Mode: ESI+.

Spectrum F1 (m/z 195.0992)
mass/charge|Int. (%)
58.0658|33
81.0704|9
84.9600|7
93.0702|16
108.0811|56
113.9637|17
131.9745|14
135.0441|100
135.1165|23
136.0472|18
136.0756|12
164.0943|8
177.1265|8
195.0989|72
Best ion formula, uncertain: C9H16NaO3+. Another ion of the same compound would help confirm this. Retention time: 190 s.

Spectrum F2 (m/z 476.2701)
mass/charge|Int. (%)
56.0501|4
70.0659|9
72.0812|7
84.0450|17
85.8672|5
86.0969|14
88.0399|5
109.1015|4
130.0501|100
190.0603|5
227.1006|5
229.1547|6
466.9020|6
Fragments with one fitting formula: 130.0501 C5H8NO3+, 86.0969 C5H12N+, 84.0450 C4H6NO+, 72.0812 C4H10N+, 70.0659 C4H8N+. Often a marker: 84.0450 (glutamate or glutamine fragment); isomers are possible. Retention time: 191 s.

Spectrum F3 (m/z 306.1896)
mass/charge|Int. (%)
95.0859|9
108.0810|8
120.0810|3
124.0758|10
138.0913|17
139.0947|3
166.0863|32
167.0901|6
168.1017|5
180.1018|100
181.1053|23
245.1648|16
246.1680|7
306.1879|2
Best ion formula, uncertain: C17H25N2O3+. What was isolated is the M+1 isotope of that ion. Retention time: 192 s.

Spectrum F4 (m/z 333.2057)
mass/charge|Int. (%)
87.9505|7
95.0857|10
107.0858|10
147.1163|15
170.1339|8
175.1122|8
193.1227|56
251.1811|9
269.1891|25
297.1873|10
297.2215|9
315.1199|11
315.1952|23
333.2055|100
[M+H]+ of C20H28O4; a weak lead is Marrubiin, CC1CC2OC(=O)C3(C)CCCC(C)(C23)C1(O)CCc1ccoc1 or something close to it. Retention time: 193 s.
Ranked candidates for C20H28O4 [M+H]+: 0.45 Marrubiin, CC1CC2OC(=O)C3(C)CCCC(C)(C23)C1(O)CCc1ccoc1; 0.23 CC1CCC2C3(C)CCCC2(OC3=O)C1(C)CCC1=CC(=O)OC1; 0.04 CC(=CC1CC(C)=CC(=O)O1)CCCC(C)C1=CC(=O)C(C)(C)O1; 0.28 something else
Peak assignments: 95.0857 C7H11+; 107.0858 C8H11+; 147.1163 C11H15+; 175.1122 C12H15O+; 193.1227 C12H17O2+; 315.1952 C20H27O3+ loss of H2O; 333.2055 C20H29O4+ (precursor)

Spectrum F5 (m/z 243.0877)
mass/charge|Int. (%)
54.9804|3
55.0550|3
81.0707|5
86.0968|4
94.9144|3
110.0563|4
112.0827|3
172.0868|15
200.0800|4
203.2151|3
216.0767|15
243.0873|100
Tentatively lumichrome, Cc1cc2nc3[nH]c(=O)[nH]c(=O)c3nc2cc1C (C12H10N4O2, [M+H]+). Retention time: 193 s.
Ranked candidates for C12H10N4O2 [M+H]+: 0.55 lumichrome, Cc1cc2nc3[nH]c(=O)[nH]c(=O)c3nc2cc1C; 0.05 7,9-dimethyl-1H-benzo[g]pteridine-2,4-dione, Cc1cc(C)c2nc3[nH]c(=O)[nH]c(=O)c3nc2c1; 0.05 9,10-dimethylbenzo[g]pteridine-2,4-dione, Cc1cccc2nc3c(=O)[nH]c(=O)nc-3n(C)c12; 0.35 something else
Peak assignments: 55.0550 C4H7+; 172.0868 C10H10N3+ loss of C2HNO2; 216.0767 C11H10N3O2+ loss of HCN; 243.0873 C12H11N4O2+ (precursor)

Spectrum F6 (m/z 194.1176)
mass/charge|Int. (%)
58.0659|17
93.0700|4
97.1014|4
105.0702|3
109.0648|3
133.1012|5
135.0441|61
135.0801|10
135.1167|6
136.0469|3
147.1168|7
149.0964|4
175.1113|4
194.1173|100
The ion is C11H16NO2+. A better scan would help confirm this. Retention time: 193 s.
Ranked candidates for C11H16NO2 [M]+: 0.17 (4-carboxyphenyl)methyl-trimethylazanium, C[N+](C)(C)Cc1ccc(C(=O)O)cc1; 0.83 something else
Peak assignments: 58.0659 C3H8N+; 93.0700 C7H9+; 97.1014 C7H13+ loss of C4H3NO2; 105.0702 C8H9+ loss of C3H7NO2; 109.0648 C7H9O+ loss of C4H7NO; 133.1012 C10H13+ loss of CH3NO2; 135.0441 C8H7O2+ loss of C3H9N; 135.0801 C9H11O+ loss of C2H5NO; 135.1167 C10H15+ loss of CHNO2; 149.0964 C10H13O+ loss of CH3NO; 194.1173 C11H16NO2+ (precursor)

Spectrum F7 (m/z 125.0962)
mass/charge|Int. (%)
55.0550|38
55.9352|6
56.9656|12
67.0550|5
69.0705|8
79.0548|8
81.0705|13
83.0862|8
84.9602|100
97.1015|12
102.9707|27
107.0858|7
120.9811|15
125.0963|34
Ion C8H13O+, likely [M+H]+ of C8H12O; structure open. Some main peaks are unassigned, so the spectrum may be mixed. Retention time: 194 s.

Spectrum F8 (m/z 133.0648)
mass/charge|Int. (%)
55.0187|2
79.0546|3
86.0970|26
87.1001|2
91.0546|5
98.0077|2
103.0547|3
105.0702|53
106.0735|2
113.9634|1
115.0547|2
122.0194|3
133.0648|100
Precursor loses CO to 105.0702, C2H2O to 91.0546. Fragments with one fitting formula: 105.0702 C8H9+, 103.0547 C8H7+, 91.0546 C7H7+, 86.0970 C5H12N+, 79.0546 C6H7+. Often a marker: 86.0970 (leucine or isoleucine immonium); isomers are possible. Retention time: 194 s.

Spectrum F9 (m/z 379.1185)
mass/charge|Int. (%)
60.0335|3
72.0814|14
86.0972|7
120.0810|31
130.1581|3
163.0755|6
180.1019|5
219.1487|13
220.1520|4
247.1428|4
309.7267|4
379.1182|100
Fragments with one fitting formula: 120.0810 C8H10N+, 86.0972 C5H12N+, 72.0814 C4H10N+. Often a marker: 120.0810 (phenylalanine immonium), 86.0972 (leucine or isoleucine immonium); isomers are possible. Formula candidates: C20H21ClN2NaO2+ (75% of fragment height). Retention time: 194 s.

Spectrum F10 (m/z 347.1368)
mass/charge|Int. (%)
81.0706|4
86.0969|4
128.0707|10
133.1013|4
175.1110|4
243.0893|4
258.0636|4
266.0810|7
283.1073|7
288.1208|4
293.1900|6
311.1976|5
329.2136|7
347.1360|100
Ion C19H20N2NaO3+, likely [M+Na]+ of C19H20N2O3; structure open. Another ion of the same compound would help confirm this. Retention time: 195 s.
Peak assignments: 81.0706 C6H9+; 86.0969 C5H12N+; 128.0707 C6H10NO2+; 133.1013 C10H13+; 175.1110 C12H15O+; 243.0893 C15H12N2Na+; 266.0810 C16H12NO3+ loss of C3H8NNa; 283.1073 C16H15N2O3+ loss of C3H5Na; 347.1360 C19H20N2NaO3+ (precursor)

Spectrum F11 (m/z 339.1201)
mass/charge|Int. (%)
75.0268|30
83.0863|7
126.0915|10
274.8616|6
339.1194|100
The ion is C18H20NaO5+. Another ion of the same compound would help confirm this. Retention time: 196 s.

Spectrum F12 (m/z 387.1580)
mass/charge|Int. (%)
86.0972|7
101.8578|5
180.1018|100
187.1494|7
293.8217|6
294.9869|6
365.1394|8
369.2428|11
Best ion formula, uncertain: C17H27N2O6S+. A better scan would help confirm this. Retention time: 196 s.
Peak assignments: 86.0972 C5H12N+; 180.1018 C10H14NO2+

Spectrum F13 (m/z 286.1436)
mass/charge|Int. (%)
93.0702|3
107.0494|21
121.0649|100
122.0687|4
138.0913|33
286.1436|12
Likely 3-(4-hydroxyphenyl)-N-[2-(4-hydroxyphenyl)ethyl]propanamide, O=C(CCc1ccc(O)cc1)NCCc1ccc(O)cc1 (C17H19NO3, [M+H]+). Retention time: 197 s.
Ranked candidates for C17H19NO3 [M+H]+: 0.72 3-(4-hydroxyphenyl)-N-[2-(4-hydroxyphenyl)ethyl]propanamide, O=C(CCc1ccc(O)cc1)NCCc1ccc(O)cc1; 0.28 something else
Peak assignments: 107.0494 C7H7O+ hydroxybenzyl; 121.0649 C8H9O+ (piece *CCc1ccc(O)cc1); 138.0913 C8H12NO+ (piece *NCCc1ccc(O)cc1); 286.1436 C17H20NO3+ (precursor)

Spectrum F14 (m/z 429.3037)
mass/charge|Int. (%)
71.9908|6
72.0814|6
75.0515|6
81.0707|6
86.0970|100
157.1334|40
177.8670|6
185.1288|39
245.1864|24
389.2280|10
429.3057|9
Fragments with one fitting formula: 157.1334 C8H17N2O+, 86.0970 C5H12N+, 72.0814 C4H10N+. Often a marker: 86.0970 (leucine or isoleucine immonium); isomers are possible. Retention time: 198 s.

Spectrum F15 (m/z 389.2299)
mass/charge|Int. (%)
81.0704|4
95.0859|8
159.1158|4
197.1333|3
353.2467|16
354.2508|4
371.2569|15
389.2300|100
Best ion formula, uncertain: C21H34NaO5+. A better scan would help confirm this. Retention time: 200 s.

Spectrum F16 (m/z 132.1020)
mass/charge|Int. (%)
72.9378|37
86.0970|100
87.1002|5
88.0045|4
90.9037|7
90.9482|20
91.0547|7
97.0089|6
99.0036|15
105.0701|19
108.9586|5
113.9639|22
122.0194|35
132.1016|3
Ion C6H14NO2+, likely [M+H]+ of C6H13NO2; structure open. Some main peaks are unassigned, so the spectrum may be mixed. Retention time: 201 s.

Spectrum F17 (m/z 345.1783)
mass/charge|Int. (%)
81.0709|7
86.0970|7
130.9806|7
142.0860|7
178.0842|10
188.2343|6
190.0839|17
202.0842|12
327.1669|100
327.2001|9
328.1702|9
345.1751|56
Fragments with one fitting formula: 86.0970 C5H12N+. Formula candidates: C17H26N2NaO4+ (65% of fragment height). Retention time: 202 s.

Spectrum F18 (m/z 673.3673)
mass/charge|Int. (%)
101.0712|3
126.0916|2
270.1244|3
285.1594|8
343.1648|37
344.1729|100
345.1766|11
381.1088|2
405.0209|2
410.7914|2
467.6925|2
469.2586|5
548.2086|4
Ion C32H49N8O8+, likely [M+H]+ of C32H48N8O8; structure open. A better scan would help confirm this. Retention time: 202 s.
Peak assignments: 285.1594 C17H21N2O2+; 343.1648 C19H23N2O4+; 344.1729 C17H22N5O3+

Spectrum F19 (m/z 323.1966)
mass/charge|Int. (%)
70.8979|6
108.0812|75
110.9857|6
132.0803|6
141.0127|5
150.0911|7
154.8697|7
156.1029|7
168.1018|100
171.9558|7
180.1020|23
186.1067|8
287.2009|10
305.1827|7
Best ion formula, uncertain: C17H27N2O4+. Another ion of the same compound would help confirm this. Retention time: 202 s.
Peak assignments: 108.0812 C7H10N+; 132.0803 C9H10N+; 150.0911 C9H12NO+; 156.1029 C8H14NO2+; 168.1018 C9H14NO2+; 180.1020 C10H14NO2+

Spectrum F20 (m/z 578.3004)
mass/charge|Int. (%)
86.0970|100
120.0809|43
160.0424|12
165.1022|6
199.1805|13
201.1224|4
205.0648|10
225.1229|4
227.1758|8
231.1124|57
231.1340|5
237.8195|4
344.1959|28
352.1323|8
Best ion formula, uncertain: C28H44N5O6S+. Retention time: 204 s.
Peak assignments: 86.0970 C5H12N+; 120.0809 C8H10N+; 160.0424 C6H10NO2S+; 165.1022 C9H13N2O+; 199.1805 C11H23N2O+; 227.1758 C12H23N2O2+; 231.1124 C13H15N2O2+; 231.1340 C10H19N2O4+; 352.1323 C16H22N3O4S+

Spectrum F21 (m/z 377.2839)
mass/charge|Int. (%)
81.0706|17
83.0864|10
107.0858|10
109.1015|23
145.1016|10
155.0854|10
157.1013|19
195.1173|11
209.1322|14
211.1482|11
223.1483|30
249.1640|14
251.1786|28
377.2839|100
Fragments with one fitting formula: 157.1013 C12H13+, 155.0854 C12H11+, 145.1016 C11H13+, 109.1015 C8H13+, 107.0858 C8H11+, 81.0706 C6H9+. Retention time: 204 s.

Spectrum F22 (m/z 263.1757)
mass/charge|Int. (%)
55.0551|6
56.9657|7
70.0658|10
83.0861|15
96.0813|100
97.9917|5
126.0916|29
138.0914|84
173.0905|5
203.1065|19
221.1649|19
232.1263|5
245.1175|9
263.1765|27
Best ion formula, uncertain: C15H23N2O2+. Retention time: 209 s.
Peak assignments: 55.0551 C4H7+; 70.0658 C4H8N+; 83.0861 C6H11+; 96.0813 C6H10N+; 126.0916 C7H12NO+; 138.0914 C8H12NO+; 203.1065 C13H15O2+ loss of C2H8N2; 221.1649 C13H21N2O+ loss of C2H2O; 263.1765 C15H23N2O2+ (precursor)

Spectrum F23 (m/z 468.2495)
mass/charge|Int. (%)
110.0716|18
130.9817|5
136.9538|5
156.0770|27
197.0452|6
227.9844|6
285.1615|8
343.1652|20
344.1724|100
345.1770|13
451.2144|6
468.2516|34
Best ion formula, uncertain: C26H34N3O5+. Possibly formed in the source. Retention time: 213 s.
Peak assignments: 110.0716 C5H8N3+; 156.0770 C6H10N3O2+; 197.0452 C9H9O5+; 343.1652 C19H23N2O4+; 344.1724 C19H24N2O4+•; 468.2516 C26H34N3O5+ (precursor)

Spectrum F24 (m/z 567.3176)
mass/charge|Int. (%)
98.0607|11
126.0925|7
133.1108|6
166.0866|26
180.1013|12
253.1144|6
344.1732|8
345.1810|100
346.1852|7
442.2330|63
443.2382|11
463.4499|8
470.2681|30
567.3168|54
Fragments with one fitting formula: 98.0607 C5H8NO+. Retention time: 213 s.

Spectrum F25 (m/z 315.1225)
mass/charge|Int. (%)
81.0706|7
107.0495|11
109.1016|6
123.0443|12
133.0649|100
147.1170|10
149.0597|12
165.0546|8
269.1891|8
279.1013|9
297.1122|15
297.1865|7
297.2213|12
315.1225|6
[M+H]+ of C18H18O5; a weak lead is 6-Hydroxyenterolactone, O=C1OCC(Cc2cccc(O)c2)C1Cc1cc(O)ccc1O or something close to it. Retention time: 214 s.
Ranked candidates for C18H18O5 [M+H]+: 0.26 5-Hydroxyenterolactone, O=C1OCC(Cc2cccc(O)c2)C1Cc1cc(O)cc(O)c1; 0.10 4'-Hydroxyenterolactone, O=C1OCC(Cc2ccc(O)c(O)c2)C1Cc1cccc(O)c1; 0.08 4-Hydroxyenterolactone, O=C1OCC(Cc2cccc(O)c2)C1Cc1ccc(O)c(O)c1; 0.04 6'-Hydroxyenterolactone, O=C1OCC(Cc2cc(O)ccc2O)C1Cc1cccc(O)c1; 0.04 6-Hydroxyenterolactone, O=C1OCC(Cc2cccc(O)c2)C1Cc1cc(O)ccc1O; 0.48 something else
Peak assignments: 81.0706 C6H9+; 107.0495 C7H7O+; 109.1016 C8H13+; 123.0443 C7H7O2+; 133.0649 C9H9O+; 147.1170 C11H15+; 149.0597 C9H9O2+; 165.0546 C9H9O3+; 279.1013 C18H15O3+ loss of 2 H2O; 297.1122 C18H17O4+ loss of H2O; 315.1225 C18H19O5+ (precursor)

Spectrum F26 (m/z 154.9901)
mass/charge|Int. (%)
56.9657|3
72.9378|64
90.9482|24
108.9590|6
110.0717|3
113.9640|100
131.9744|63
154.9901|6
Likely inorganic or metal-containing ion. Retention time: 216 s.

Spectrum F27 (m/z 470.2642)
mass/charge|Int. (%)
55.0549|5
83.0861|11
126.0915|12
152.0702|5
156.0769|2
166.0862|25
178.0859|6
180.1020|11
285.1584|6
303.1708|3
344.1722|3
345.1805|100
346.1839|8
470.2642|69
Best ion formula, uncertain: C26H36N3O5+. Possibly formed in the source. Retention time: 217 s.
Peak assignments: 55.0549 C4H7+; 83.0861 C6H11+; 126.0915 C7H12NO+; 152.0702 C8H10NO2+; 166.0862 C9H12NO2+; 178.0859 C10H12NO2+; 180.1020 C10H14NO2+; 345.1805 C19H25N2O4+; 470.2642 C26H36N3O5+ (precursor)

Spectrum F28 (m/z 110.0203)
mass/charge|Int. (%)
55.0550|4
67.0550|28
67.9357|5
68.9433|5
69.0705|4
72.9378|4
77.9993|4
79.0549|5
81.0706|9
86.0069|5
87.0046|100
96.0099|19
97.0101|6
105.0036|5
Probably not a sample metabolite as such: magnesium adduct ion, MgC2H4N3O+. A better scan would help confirm this. Retention time: 219 s.

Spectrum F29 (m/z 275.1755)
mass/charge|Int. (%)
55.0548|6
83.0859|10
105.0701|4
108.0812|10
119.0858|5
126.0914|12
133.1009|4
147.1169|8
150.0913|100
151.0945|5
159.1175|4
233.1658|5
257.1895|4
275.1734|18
Ion C16H23N2O2+, likely [M+H]+ of C16H22N2O2; structure open. Retention time: 219 s.
Peak assignments: 55.0548 C4H7+; 83.0859 C6H11+; 105.0701 C8H9+; 108.0812 C7H10N+; 119.0858 C9H11+; 126.0914 C7H12NO+; 133.1009 C10H13+; 147.1169 C11H15+; 150.0913 C9H12NO+; 233.1658 C14H21N2O+ loss of C2H2O; 275.1734 C16H23N2O2+ (precursor)

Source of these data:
Source: Rattus norvegicus
Mass spectrometer: Q Exactive
Material: feces
Sleep: ad libitum
Time: time point 3
Treatment: control diet
Strain: Sprague Dawley
Method: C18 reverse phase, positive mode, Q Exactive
Latitude and longitude as deposited: 42.06 N, 87.67 W
Extract: methanol-water methanol-water (1:1)
Data set: ONR Primary - Stool and Plasma
Keywords: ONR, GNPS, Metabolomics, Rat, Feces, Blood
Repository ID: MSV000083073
